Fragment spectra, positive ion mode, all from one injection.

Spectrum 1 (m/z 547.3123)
55.0545 23 C4H7+
59.0494 22 C3H7O+
69.0699 18 C5H9+
83.0854 82 C6H11+
89.0596 23 C4H9O2+
97.1011 42 C7H13+
111.0804 56 C7H11O+
125.0960 72 C8H13O+
129.0909 33 C7H13O2+
139.0753 18 C8H11O2+
143.0701 21 C7H11O3+
157.0856 28 C8H13O3+
175.0963 100 C8H15O4+
189.1120 68 C9H17O4+
195.0601 13
213.1119 85 C11H17O4+
227.1275 68 C12H19O4+
231.1223 33 C11H19O5+
245.1378 27 C12H21O5+
341.1953 28 C18H29O6+
355.2111 49 C19H31O6+
359.2062 22 C18H31O7+
369.2267 14 C20H33O6+
373.2218 50 C19H33O7+
387.1999 25 C19H31O8+
401.2166 30 C20H33O8+
511.2896 37 C27H43O9+
529.2999 38 C27H45O10+
Tentative composition C27H47O11+. It comes off at 317 s.

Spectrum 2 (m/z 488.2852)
55.0546 3
59.0493 6 C3H7O+
81.0698 3
83.0855 3
89.0596 6 C4H9O2+
93.0699 4 C7H9+
95.0855 6 C7H11+
97.1011 9 C7H13+
99.0440 4
107.0855 6 C8H11+
109.1011 4 C8H13+
119.0853 3
121.1011 4
125.0960 15 C8H13O+
135.1167 9 C10H15+
145.1013 5 C11H13+
163.1115 19 C11H15O+
171.1014 3
181.1219 4 C11H17O2+
189.1120 17 C9H17O4+
227.1276 100 C12H19O4+
228.1312 5
245.1380 26 C12H21O5+
283.1534 12 C15H23O5+
453.2475 37 C24H37O8+
454.2519 4
Tentative composition C24H42NO9+. Another ion of the same compound would help confirm this. It comes off at 317 s.

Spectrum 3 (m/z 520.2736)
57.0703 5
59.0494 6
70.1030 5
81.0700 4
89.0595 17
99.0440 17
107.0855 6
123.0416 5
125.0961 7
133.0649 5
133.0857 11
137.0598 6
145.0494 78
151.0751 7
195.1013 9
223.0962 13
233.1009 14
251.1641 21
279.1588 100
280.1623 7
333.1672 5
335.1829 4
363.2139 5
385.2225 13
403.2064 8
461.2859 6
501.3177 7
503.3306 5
By mass alone: 145.0494 C6H9O4+, 137.0598 C8H9O2+, 133.0857 C6H13O3+, 125.0961 C8H13O+, 107.0855 C8H11+, 99.0440 C5H7O2+, 89.0595 C4H9O2+, 59.0494 C3H7O+, 57.0703 C4H9+. Possible markers: 89.0595 (polyethylene glycol unit). It comes off at 317 s.

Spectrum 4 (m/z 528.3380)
55.0545 10 C4H7+
59.0494 32 C3H7O+
69.0334 9 C4H5O+
69.0699 14 C5H9+
81.0697 9 C6H9+
83.0854 34 C6H11+
85.0283 100 C4H5O2+
89.0596 15 C4H9O2+
97.0283 28 C5H5O2+
97.1011 25 C7H13+
99.0441 11 C5H7O2+
107.0855 13 C8H11+
111.0803 19 C7H11O+
125.0960 39 C8H13O+
127.0388 41 C6H7O3+
129.0910 15 C7H13O2+
143.0702 15 C7H11O3+
145.0494 71 C6H9O4+
163.0600 13 C6H11O5+
175.0965 25 C8H15O4+
189.1120 32 C9H17O4+
213.1115 15 C11H17O4+
227.1271 17 C12H19O4+
341.1960 10
355.2105 13
369.2272 10
511.2894 15
528.3428 10 C24H50NO11+ (precursor)
Likely CCCCCCCCCCCCOC1OC(CO)C(OC2OC(CO)C(O)C(O)C2O)C(O)C1O or a close isomer (C24H46O11, [M+NH4]+). It comes off at 317 s.
Candidates for C24H46O11 [M+NH4]+, with the chance of each: CCCCCCCCCCCCOC1OC(CO)C(OC2OC(CO)C(O)C(O)C2O)C(O)C1O (44%); CCCCCCCCCCCCOC1OC(COC2OC(CO)C(O)C(O)C2O)C(O)C(O)C1O (13%); CCCCCCCCCCC(C)OC1OC(CO)C(OC2OC(CO)C(O)C(O)C2O)C(O)C1O (7%); other (36%)

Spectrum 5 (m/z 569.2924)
55.0545 2 C4H7+
59.0493 3 C3H7O+
81.0698 1 C6H9+
83.0853 3 C6H11+
89.0595 5 C4H9O2+
97.1012 3 C7H13+
107.0855 2 C8H11+
111.0803 2 C7H11O+
125.0960 5 C8H13O+
133.0858 2 C6H13O3+
143.0701 1 C7H11O3+
183.0628 3 C7H12NaO4+
183.0990 3 C8H16NaO3+
189.1120 4 C9H17O4+
197.0786 2 C8H14NaO4+
199.0960 2 C10H15O4+
211.0940 6 C9H16NaO4+
213.1116 2 C11H17O4+
227.1275 5 C12H19O4+
245.1381 2 C12H21O5+
267.1197 1 C12H20NaO5+
381.1881 11 C18H30NaO7+
395.2023 5
409.1808 3
409.2274 4
423.1970 2
437.2125 2
569.2911 100 C27H46NaO11+ (precursor)
Tentative composition C27H46NaO11+. It comes off at 318 s.

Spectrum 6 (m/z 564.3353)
55.0546 18 C4H7+
83.0853 32 C6H11+
89.0596 18 C4H9O2+
97.1011 41 C7H13+
107.0855 17 C8H11+
111.0803 21 C7H11O+
125.0960 72 C8H13O+
143.0702 36 C7H11O3+
175.0965 32 C8H15O4+
189.1120 76 C9H17O4+
199.0965 22 C10H15O4+
201.1120 94 C10H17O4+
213.1120 34 C11H17O4+
217.1072 15 C10H17O5+
227.1275 100 C12H19O4+
245.1382 55 C12H21O5+
341.1952 38 C18H29O6+
355.2111 17 C19H31O6+
359.2063 42 C18H31O7+
369.2283 45
373.2224 22 C19H33O7+
387.1933 29
387.2445 28
401.2164 43 C20H33O8+
415.2324 18 C21H35O8+
447.2721 20
511.2904 31 C27H43O9+
529.3028 51
Tentative composition C27H50NO11+. It comes off at 318 s.

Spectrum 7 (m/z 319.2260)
57.0702 15 C4H9+
69.0699 22 C5H9+
81.0698 22 C6H9+
83.0854 14 C6H11+
91.0541 26 C7H7+
93.0699 17 C7H9+
95.0856 24 C7H11+
97.1012 14 C7H13+
107.0853 30 C8H11+
109.1012 39 C8H13+
123.1169 28 C9H15+
133.1010 23 C10H13+
136.1118 18
147.1168 21 C11H15+
149.0960 14 C10H13O+
151.1116 27 C10H15O+
163.1113 18 C11H15O+
173.1323 16 C13H17+
183.1738 23 C12H23O+
193.1226 18 C12H17O2+
199.1484 15 C15H19+
245.2258 12 C18H29+
255.2106 59 C19H27+
273.2210 100 C19H29O+
274.2247 15
277.1778 21
301.2148 67
319.2259 92 C20H31O3+ (precursor)
Ion C20H31O3+, likely [M+H]+ of C20H30O3; structure open. Class: Prenol lipids. It comes off at 319 s.
Candidates, with the chance of each: Isosteviol, CC12CCC3C(CCC4C(C)(C(=O)O)CCCC34C)(CC1=O)C2 as [M+H]+ (12%); Steviol, C=C1CC23CCC4C(C)(C(=O)O)CCCC4(C)C2CCC1(O)C3 as [M+H]+ (9%); C=C1CCC2C(C)(C(=O)O)CCCC2(C)C1CCC(=CCO)CO as [M+H-H2O]+ (7%); CC(C)C1=CC2(O)CCC3C(C)(C)CCCC34C(=O)OC24CC1 as [M+H]+ (5%); other (67%)

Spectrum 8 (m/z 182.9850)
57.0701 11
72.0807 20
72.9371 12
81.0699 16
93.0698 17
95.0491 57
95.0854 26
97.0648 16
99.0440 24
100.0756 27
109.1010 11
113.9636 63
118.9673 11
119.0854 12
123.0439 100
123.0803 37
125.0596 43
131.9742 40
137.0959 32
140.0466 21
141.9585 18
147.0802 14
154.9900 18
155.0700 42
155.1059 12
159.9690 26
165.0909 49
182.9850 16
Reads as iron adduct ion (FeC5H7N2O2+). A better scan would help confirm this. It comes off at 319 s.

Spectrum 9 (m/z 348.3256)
58.0654 10 C3H8N+
69.9712 2
81.0698 2 C6H9+
83.0854 2 C6H11+
91.0542 34 C7H7+
95.0854 1 C7H11+
99.0439 2
113.0596 3
119.0854 3 C9H11+
123.0416 2
125.0961 2 C8H13O+
187.1321 2
240.2686 2 C16H34N+
256.2631 19 C16H34NO+
257.2673 1
331.1884 2
348.3257 100 C23H42NO+ (precursor)
Ion C23H42NO+, likely [M]+ of C23H42NO; structure open. It comes off at 320 s.
Candidates for C23H42NO [M]+, with the chance of each: CCCCCCCCCCCCC(O)C[N+](C)(C)Cc1ccccc1 (in silico) (8%); CC(O)CCCCCCCCCCCC[N+](C)(C)Cc1ccccc1 (in silico) (3%); other (89%)

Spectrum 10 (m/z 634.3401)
59.0494 13 C3H7O+
83.0856 7 C6H11+
89.0597 13 C4H9O2+
93.0699 7 C7H9+
97.1012 18 C7H13+
107.0854 6 C8H11+
111.0805 8 C7H11O+
125.0960 33 C8H13O+
133.0857 8 C6H13O3+
139.0752 53 C8H11O2+
153.0910 7 C9H13O2+
167.0701 42 C9H11O3+
171.1014 7 C9H15O3+
189.1119 40 C9H17O4+
227.1275 100 C12H19O4+
228.1311 5
241.1066 7 C12H17O5+
245.1380 15 C12H21O5+
393.1848 6
397.2216 21 C21H33O7+
411.2008 47 C21H31O8+
412.2038 5
415.2323 45 C21H35O8+
416.2336 7
429.2114 18 C21H33O9+
563.2816 8
581.2944 31 C30H45O11+
582.2963 5
Tentative composition C30H52NO13+. It comes off at 320 s.

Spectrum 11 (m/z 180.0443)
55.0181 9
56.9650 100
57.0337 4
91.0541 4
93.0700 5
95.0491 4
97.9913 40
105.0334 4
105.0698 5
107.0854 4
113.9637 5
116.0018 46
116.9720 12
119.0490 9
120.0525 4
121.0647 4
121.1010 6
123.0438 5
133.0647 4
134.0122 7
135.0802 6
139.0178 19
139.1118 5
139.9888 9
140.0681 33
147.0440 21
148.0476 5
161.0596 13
By mass alone: 55.0181 C3H3O+. It comes off at 320 s.

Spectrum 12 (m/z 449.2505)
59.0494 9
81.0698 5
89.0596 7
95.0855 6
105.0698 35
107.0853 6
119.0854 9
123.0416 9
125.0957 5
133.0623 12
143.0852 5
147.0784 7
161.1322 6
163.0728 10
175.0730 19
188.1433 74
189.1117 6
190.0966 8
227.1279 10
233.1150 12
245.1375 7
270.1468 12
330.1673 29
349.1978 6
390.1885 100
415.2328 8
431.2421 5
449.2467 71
By mass alone: 161.1322 C12H17+, 143.0852 C11H11+, 125.0957 C8H13O+, 119.0854 C9H11+, 107.0853 C8H11+, 105.0698 C8H9+, 95.0855 C7H11+, 89.0596 C4H9O2+, 81.0698 C6H9+, 59.0494 C3H7O+. It comes off at 321 s.

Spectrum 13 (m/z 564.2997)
55.0545 5 C4H7+
59.0493 5 C3H7O+
89.0595 9 C4H9O2+
97.1011 4
101.0598 5 C5H9O2+
111.0439 12 C6H7O2+
123.0412 3
125.0961 9 C8H13O+
129.0545 11 C6H9O3+
133.0857 5 C6H13O3+
147.0652 5 C6H11O4+
183.1013 4
189.1122 6 C9H17O4+
201.1120 100 C10H17O4+
202.1153 6
227.1274 9 C12H19O4+
245.1376 5 C12H21O5+
401.2164 37 C20H33O8+
402.2219 4
447.2725 4
505.3152 4
529.2593 10
Ion C26H46NO12+, likely [M+NH4]+ of C26H42O12; structure open. A better scan would help confirm this. It comes off at 321 s.
Candidates for C26H42O12 [M+NH4]+, with the chance of each: O=C(O)CCCCC(=O)OCCCCOC(=O)CCCCC(=O)OCCCCOC(=O)CCCCC(=O)O (in silico) (14%); other (86%)

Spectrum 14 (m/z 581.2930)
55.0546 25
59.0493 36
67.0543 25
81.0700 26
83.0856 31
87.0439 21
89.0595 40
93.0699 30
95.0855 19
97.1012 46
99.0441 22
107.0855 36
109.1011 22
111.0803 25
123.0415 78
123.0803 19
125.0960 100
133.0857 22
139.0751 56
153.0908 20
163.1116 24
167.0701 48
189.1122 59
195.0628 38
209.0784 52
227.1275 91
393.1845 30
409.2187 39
Formula candidates: C28H46NaO11+, score 0.16. By mass alone: 167.0701 C9H11O3+, 163.1116 C11H15O+, 153.0908 C9H13O2+, 133.0857 C6H13O3+, 125.0960 C8H13O+, 123.0803 C8H11O+, 111.0803 C7H11O+, 109.1011 C8H13+, 107.0855 C8H11+, 99.0441 C5H7O2+, 97.1012 C7H13+, 95.0855 C7H11+, 93.0699 C7H9+, 89.0595 C4H9O2+, 87.0439 C4H7O2+, 83.0856 C6H11+, 81.0700 C6H9+, 67.0543 C5H7+, 59.0493 C3H7O+, 55.0546 C4H7+. Possible markers: 133.0857 (polyethylene glycol unit), 89.0595 (polyethylene glycol unit). It comes off at 321 s.

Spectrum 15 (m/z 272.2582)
57.0702 5 C4H9+
58.0653 10 C3H8N+
69.0699 1 C5H9+
71.0855 3 C5H11+
81.0698 1 C6H9+
83.0854 1 C6H11+
85.1011 1 C6H13+
95.0854 1 C7H11+
97.1010 1 C7H13+
104.0705 18 C4H10NO2+
107.0853 1
109.1010 1
237.1847 1
254.2477 4 C16H32NO+
272.2581 100 C16H34NO2+ (precursor)
Likely 2-(Dodecyldimethylammonio)acetate, CCCCCCCCCCCC[N+](C)(C)CC(=O)[O-] or a close isomer (C16H33NO2, [M+H]+). It comes off at 322 s.
Candidates for C16H33NO2 [M+H]+, with the chance of each: 2-(Dodecyldimethylammonio)acetate, CCCCCCCCCCCC[N+](C)(C)CC(=O)[O-] (81%); other (19%)

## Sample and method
Source given for the study: built environment
Acquired on: Q Exactive
Sample metadata: setting: office building; surface location: floor_addIfOfficeOrLab; method: C18 positive ESI Q Exactive Plus; extract: 50% ethanol; material: vinyl surface swab
Project: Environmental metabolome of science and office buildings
Keywords: built environment
